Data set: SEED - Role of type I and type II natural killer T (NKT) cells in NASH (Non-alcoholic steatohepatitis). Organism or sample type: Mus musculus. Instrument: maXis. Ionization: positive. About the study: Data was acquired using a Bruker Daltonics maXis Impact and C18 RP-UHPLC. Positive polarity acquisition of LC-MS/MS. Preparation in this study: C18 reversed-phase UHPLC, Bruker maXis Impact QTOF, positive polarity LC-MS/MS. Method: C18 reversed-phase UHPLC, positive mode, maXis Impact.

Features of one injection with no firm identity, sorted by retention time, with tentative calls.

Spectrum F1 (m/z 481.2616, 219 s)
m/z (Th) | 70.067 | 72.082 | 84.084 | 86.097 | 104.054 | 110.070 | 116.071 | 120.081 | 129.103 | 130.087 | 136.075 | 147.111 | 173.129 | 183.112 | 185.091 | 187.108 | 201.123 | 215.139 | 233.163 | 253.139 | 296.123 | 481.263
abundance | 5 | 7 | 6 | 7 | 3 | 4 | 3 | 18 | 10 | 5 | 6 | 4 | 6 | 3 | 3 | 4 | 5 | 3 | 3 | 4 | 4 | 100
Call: Best ion formula, uncertain: C21H38N4NaO7+. This ion alone may not settle the call.

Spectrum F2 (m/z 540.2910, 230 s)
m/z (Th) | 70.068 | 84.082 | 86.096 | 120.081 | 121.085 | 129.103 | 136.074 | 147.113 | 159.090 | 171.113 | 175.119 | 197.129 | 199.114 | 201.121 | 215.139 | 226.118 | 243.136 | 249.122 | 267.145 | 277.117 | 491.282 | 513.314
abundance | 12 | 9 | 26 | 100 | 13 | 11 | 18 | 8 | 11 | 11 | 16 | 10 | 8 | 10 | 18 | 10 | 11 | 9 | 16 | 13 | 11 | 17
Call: Fragments with one fitting formula: 171.113 C8H15N2O2+, 129.103 C6H13N2O+, 120.081 C8H10N+, 86.096 C5H12N+. Often a marker: 120.081 (phenylalanine immonium), 86.096 (leucine or isoleucine immonium); isomers are possible.

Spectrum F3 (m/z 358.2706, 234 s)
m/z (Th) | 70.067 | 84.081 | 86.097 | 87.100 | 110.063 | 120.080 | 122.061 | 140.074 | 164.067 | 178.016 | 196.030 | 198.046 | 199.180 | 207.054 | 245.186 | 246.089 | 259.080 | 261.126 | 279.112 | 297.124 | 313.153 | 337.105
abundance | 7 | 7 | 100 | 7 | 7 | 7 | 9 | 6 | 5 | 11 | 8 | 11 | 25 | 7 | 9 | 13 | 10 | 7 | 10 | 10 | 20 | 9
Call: Ion C18H36N3O4+, likely [M+H]+ of C18H35N3O4; structure open.

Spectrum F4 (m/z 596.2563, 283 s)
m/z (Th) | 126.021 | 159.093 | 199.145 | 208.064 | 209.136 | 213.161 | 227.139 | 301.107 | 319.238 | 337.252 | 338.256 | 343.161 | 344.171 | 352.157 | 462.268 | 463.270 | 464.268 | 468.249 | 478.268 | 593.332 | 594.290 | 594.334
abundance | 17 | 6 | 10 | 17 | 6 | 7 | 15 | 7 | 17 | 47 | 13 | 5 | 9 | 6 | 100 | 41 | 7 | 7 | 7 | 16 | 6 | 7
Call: [M+H]+ of C26H45NO10S2; a weak lead is 3-Sulfocholyltaurine, CC(CCC(=O)NCCS(=O)(=O)O)C1CCC2C3C(O)CC4CC(OS(=O)(=O)O)CCC4(C)C3CC(O)C12C or something close to it. Class: Steroids and steroid derivatives.
Candidates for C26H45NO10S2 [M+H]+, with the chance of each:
  40% 3-Sulfocholyltaurine, CC(CCC(=O)NCCS(=O)(=O)O)C1CCC2C3C(O)CC4CC(OS(=O)(=O)O)CCC4(C)C3CC(O)C12C
  13% CC(CCC(=O)NCCS(=O)(=O)O)C1CCC2C3C(OS(=O)(=O)O)CC4CC(O)CCC4(C)C3CC(O)C12C
  6% CC(CCC(=O)NCCS(=O)(=O)O)C1CCC2C3C(OS(=O)(=O)O)C(O)C4CC(O)CCC4(C)C3CCC12C
  41% none of these

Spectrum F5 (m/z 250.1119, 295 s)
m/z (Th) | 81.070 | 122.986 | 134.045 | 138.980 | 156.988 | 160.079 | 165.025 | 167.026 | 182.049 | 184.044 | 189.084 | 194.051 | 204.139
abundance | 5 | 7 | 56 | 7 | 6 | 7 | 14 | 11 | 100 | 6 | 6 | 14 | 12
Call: Precursor loses C5H8 to 182.049. Fragments with one fitting formula: 81.070 C6H9+.

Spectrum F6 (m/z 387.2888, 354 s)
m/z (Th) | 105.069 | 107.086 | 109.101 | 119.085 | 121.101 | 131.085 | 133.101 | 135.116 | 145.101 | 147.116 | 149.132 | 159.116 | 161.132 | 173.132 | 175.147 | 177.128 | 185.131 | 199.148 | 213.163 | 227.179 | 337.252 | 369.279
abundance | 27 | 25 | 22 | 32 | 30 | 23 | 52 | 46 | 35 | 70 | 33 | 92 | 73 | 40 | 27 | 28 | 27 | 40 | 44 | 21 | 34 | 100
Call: Precursor loses H2O to 369.279. [M+H-2H2O]+ of C25H42O5; probably COC(=O)CCC(C)C1CCC2C3C(O)C(O)C4CC(O)CCC4(C)C3CCC12C or a near isomer. Class: Steroids and steroid derivatives.
Candidates, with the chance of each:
  23% COC(=O)CCC(C)C1CCC2C3C(O)C(O)C4CC(O)CCC4(C)C3CCC12C as [M+H-2H2O]+
  8% COC(=O)CCC(C)C1CCC2C3C(O)CC4(O)CC(O)CCC4(C)C3CCC12C as [M+H-2H2O]+
  4% COC(=O)CCC(C)C1CCC2C3CC(=O)C4CC(O)CCC4(C)C3CCC12C as [M+H-H2O]+
  65% none of these

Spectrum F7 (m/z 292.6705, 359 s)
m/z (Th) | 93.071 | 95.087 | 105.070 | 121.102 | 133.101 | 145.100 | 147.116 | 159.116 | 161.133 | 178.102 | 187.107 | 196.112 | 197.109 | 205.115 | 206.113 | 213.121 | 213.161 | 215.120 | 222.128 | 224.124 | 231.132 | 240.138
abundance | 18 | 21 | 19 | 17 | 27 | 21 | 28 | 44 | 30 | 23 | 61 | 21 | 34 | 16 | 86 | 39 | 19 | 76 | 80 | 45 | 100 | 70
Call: No annotation.

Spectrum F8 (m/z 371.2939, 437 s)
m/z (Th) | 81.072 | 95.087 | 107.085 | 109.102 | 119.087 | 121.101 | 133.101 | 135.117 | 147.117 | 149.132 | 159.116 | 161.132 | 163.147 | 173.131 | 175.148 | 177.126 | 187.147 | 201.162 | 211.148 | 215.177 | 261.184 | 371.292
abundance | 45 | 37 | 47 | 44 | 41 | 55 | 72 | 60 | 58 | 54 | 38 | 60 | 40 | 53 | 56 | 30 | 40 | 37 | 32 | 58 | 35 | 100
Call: [M+H-2H2O]+ of C25H42O4; probably Methyl Deoxycholate, COC(=O)CCC(C)C1CCC2C3CCC4CC(O)CCC4(C)C3CC(O)C12C or a near isomer. Class: Steroids and steroid derivatives.
Candidates, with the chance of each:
  48% Methyl Deoxycholate, COC(=O)CCC(C)C1CCC2C3CCC4CC(O)CCC4(C)C3CC(O)C12C as [M+H-2H2O]+
  6% COC(=O)CCC(C)C1CCC2C3C(O)CC4CC(O)CCC4(C)C3CCC12C as [M+H-2H2O]+
  5% COC(=O)CCC(C)C1CCC2C3CCC4C=CCCC4(C)C3CC(O)C12C as [M+H-H2O]+
  5% COC(=O)CCC(C)C1CCC2C3CCC4CC(O)CCC4(C)C3C(O)CC12C as [M+H-2H2O]+
  3% CC(CCC(=O)O)C1(C)CCC2C3C(O)CC4CC(O)CCC4(C)C3CCC21C as [M+H-2H2O]+
  33% none of these

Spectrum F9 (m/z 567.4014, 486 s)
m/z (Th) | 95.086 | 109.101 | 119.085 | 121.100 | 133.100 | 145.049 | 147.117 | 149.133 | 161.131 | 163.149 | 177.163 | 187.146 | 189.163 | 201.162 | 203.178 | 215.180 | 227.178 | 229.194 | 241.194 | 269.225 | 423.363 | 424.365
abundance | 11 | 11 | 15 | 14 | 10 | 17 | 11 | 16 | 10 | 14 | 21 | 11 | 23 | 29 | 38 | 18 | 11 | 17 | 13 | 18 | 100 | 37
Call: Best ion formula, uncertain: C36H55O5+.
Candidates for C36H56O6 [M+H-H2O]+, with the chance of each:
  14% CC1=C(O)C(=O)CC(OC2CC(C)(C)CC3C4=CCC5C6(C)CCC(O)C(C)(CO)C6CCC5(C)C4(C)CCC23C)O1
  86% none of these

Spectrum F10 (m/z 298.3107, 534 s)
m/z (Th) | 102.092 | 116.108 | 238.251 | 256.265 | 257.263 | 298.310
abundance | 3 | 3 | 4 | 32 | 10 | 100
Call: Composition C19H40NO+; not identified further. A better scan would help confirm this.

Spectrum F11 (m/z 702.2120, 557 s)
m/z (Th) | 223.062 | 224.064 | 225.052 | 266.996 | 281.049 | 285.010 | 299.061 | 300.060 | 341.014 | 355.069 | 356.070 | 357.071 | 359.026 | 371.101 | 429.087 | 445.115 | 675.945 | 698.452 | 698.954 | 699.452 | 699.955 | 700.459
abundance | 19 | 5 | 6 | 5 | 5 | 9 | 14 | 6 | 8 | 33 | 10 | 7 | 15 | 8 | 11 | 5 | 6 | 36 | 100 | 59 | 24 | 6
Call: Likely siloxane background ion. A better scan would help confirm this.

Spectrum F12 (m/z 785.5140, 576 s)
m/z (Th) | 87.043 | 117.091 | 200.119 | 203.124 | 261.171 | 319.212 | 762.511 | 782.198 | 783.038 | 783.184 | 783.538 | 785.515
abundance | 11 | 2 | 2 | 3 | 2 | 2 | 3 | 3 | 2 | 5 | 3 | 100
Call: Fragments with one fitting formula: 117.091 C6H13O2+, 87.043 C4H7O2+.

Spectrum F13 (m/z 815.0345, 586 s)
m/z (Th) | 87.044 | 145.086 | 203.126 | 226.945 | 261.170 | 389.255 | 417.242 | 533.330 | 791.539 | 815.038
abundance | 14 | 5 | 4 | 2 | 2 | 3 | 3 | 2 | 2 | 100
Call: Fragments with one fitting formula: 145.086 C7H13O3+, 87.044 C4H7O2+.

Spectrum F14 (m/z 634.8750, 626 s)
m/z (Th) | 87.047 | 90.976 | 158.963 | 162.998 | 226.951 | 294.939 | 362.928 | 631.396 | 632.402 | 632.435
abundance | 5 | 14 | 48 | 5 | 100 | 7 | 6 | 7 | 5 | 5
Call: Likely inorganic or metal-containing ion.

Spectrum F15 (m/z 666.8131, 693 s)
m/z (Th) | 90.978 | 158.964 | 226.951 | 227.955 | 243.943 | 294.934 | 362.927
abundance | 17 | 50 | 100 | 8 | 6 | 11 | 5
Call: Likely inorganic or metal-containing ion.
